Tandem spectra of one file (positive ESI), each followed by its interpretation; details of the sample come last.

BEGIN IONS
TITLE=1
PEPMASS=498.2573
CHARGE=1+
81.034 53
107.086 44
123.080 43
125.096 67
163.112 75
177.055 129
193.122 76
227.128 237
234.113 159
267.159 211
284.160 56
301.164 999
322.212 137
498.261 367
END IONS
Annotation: By mass alone: 163.112 C11H15O+, 125.096 C8H13O+. No confident formula. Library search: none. Retention time: 4.9 min.

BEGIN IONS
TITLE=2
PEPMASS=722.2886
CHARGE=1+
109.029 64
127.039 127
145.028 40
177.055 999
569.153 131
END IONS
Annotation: By mass alone: 127.039 C6H7O3+, 109.029 C6H5O2+. No confident formula. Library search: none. Retention time: 4.9 min.

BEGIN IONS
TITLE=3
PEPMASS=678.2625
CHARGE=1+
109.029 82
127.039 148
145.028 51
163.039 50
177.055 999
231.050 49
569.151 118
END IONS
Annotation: By mass alone: 127.039 C6H7O3+, 109.029 C6H5O2+. No confident formula. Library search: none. Retention time: 5.0 min.

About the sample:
Source: Elettaria cardamomum
Instrument: Orbitrap Fusion
Study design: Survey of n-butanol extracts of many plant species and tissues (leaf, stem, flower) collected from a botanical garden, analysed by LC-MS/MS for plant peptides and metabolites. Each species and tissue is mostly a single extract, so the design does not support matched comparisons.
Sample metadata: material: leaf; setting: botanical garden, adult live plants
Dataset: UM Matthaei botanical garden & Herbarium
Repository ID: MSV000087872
